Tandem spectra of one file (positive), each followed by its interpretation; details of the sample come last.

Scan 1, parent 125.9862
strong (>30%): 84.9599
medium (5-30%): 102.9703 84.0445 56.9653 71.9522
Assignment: Likely calcium adduct ion: CaC3H4NO2+. Retention time: 7.3 min.

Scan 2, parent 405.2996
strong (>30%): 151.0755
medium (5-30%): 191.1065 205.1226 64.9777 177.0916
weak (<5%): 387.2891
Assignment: [M+H]+ of C25H40O4; probably 11'-Carboxy-gamma-chromanol, Cc1c(O)cc2c(c1C)OC(C)(CCCC(C)CCCC(C)CCC(=O)O)CC2 or a near isomer. Likely class: Prenol lipids. Retention time: 7.4 min.
Possible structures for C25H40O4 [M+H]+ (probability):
  11'-Carboxy-gamma-chromanol, Cc1c(O)cc2c(c1C)OC(C)(CCCC(C)CCCC(C)CCC(=O)O)CC2 0.71
  other 0.29
Peak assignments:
  151.0755 C9H11O2+
  177.0916 C11H13O2+
  191.1065 C12H15O2+
  205.1226 C13H17O2+
  387.2891 C25H39O3+ (H2O lost)

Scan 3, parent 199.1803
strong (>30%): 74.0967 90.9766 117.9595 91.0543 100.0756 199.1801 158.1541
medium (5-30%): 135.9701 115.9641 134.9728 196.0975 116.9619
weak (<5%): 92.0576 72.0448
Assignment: Ion formula probably C11H23N2O+. Likely class: Organic carbonic acids and derivatives. Retention time: 7.5 min.
Peak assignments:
  72.0448 C3H6NO+
  74.0967 C4H12N+
  91.0543 C7H7+
  100.0756 C5H10NO+ (C6H13N lost)
  158.1541 C9H20NO+ (C2H3N lost)
  199.1801 precursor

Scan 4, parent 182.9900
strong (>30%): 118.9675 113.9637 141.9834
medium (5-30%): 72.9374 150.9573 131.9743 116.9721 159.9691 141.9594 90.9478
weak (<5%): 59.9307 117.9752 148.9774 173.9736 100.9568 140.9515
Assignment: Likely inorganic or metal-containing ion. Retention time: 7.5 min.

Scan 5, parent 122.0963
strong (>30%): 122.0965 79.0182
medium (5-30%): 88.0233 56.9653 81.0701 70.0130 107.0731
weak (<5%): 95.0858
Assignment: Ion C8H12N+, likely [M+H]+ of C8H11N; structure open. Retention time: 7.5 min.

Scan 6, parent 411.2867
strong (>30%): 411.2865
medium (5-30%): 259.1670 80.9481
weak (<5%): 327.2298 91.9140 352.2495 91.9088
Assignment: Ion formula probably C25H40NaO3+. A better scan would help confirm this. Retention time: 7.4 min.
Peak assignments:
  259.1670 C15H24NaO2+
  327.2298 C20H32NaO2+ (C5H8O lost)
  411.2865 precursor

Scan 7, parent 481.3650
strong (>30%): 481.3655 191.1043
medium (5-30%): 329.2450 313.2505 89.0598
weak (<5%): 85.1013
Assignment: Ion formula probably C30H50NaO3+. Retention time: 7.2 min.
Peak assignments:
  85.1013 C6H13+
  191.1043 C10H16NaO2+
  313.2505 C20H34NaO+
  329.2450 C20H34NaO2+
  481.3655 precursor

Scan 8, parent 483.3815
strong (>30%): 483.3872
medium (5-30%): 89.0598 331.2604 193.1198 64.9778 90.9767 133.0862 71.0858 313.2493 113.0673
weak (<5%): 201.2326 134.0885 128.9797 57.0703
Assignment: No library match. Formula: undetermined. Low-mass fragments fit 133.0862 C6H13O3+, 89.0598 C4H9O2+, 71.0858 C5H11+, 57.0703 C4H9+. Retention time: 7.3 min.

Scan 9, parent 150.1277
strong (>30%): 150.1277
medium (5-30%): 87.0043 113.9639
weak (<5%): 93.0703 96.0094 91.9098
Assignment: Ion formula probably C10H16N+. Retention time: 7.2 min.

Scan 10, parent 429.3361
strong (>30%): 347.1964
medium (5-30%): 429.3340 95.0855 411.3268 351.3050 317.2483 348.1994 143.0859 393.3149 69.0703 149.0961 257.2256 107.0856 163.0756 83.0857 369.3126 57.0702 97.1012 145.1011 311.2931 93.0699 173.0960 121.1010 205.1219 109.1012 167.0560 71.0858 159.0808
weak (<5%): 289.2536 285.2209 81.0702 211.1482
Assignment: Composition C28H45O3+; not identified further. Retention time: 7.5 min.
Peak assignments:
  57.0702 C4H9+
  69.0703 C5H9+
  71.0858 C5H11+
  81.0702 C6H9+
  83.0857 C6H11+
  93.0699 C7H9+
  95.0855 C7H11+
  97.1012 C7H13+
  107.0856 C8H11+
  109.1012 C8H13+
  121.1010 C9H13+
  143.0859 C11H11+
  145.1011 C11H13+
  149.0961 C10H13O+
  159.0808 C11H11O+
  163.0756 C10H11O2+
  173.0960 C12H13O+
  205.1219 C13H17O2+
  211.1482 C16H19+
  257.2256 C19H29+
  285.2209 C20H29O+
  289.2536 C20H33O+
  317.2483 C21H33O2+
  351.3050 C26H39+ (C2H6O3 lost)
  393.3149 C28H41O+ (2 H2O lost)
  411.3268 C28H43O2+ (H2O lost)
  429.3340 precursor

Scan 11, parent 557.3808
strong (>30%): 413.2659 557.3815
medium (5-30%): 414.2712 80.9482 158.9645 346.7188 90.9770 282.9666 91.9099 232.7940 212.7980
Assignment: [M+Na]+ of C32H54O6, probably CCCCCCCC(=O)OC1CCC2(C)C(C1)CC(O)C1C2CC(O)C2(C)C(C(C)CCC(=O)O)CCC12. Likely class: Steroids and steroid derivatives. Another ion of the same compound would help confirm this. Retention time: 7.4 min.
Peak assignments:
  413.2659 C24H38NaO4+
  557.3815 precursor

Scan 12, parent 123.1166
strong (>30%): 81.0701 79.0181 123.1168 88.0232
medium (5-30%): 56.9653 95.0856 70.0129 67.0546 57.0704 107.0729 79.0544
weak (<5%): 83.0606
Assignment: Ion formula probably C9H15+. Retention time: 7.5 min.

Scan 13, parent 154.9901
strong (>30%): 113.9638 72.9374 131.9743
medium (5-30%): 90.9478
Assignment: Likely inorganic or metal-containing ion. Retention time: 7.5 min.

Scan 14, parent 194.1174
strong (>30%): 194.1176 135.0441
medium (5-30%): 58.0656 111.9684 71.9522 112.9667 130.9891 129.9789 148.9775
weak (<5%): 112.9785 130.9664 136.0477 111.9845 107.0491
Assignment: Ion C11H16NO2+, likely [M]+ of C11H16NO2; structure open. Retention time: 7.2 min.
Possible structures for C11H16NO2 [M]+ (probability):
  (4-carboxyphenyl)methyl-trimethylazanium, C[N+](C)(C)Cc1ccc(C(=O)O)cc1 0.53
  other 0.47
Peak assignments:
  58.0656 C3H8N+
  107.0491 C7H7O+ (C4H9NO lost)
  135.0441 C8H7O2+ (C3H9N lost)
  194.1176 precursor

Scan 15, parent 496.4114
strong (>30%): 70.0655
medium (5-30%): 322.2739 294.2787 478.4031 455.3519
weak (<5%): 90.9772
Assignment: Ion formula probably C28H54N3O4+. Retention time: 7.5 min.
Peak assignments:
  70.0655 C4H8N+
  294.2787 C19H36NO+
  322.2739 C20H36NO2+

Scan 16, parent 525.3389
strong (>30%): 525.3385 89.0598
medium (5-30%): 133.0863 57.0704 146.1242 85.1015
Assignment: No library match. Ranked ion formulas (unconfirmed): C27H50NaO8+ 0.16. Low-mass fragments fit 133.0863 C6H13O3+, 89.0598 C4H9O2+, 85.1015 C6H13+, 57.0704 C4H9+. Retention time: 7.2 min.

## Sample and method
Species: Rattus norvegicus
Instrument: Q Exactive
Preparation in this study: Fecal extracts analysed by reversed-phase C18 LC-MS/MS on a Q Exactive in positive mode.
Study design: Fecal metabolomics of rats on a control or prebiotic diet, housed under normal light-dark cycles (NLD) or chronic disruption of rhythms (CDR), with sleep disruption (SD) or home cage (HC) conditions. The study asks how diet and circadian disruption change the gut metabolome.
Material: feces
Treatment: control diet
Setting: normal light-dark cycle
Data set: ONR Primary - Rat - fecal
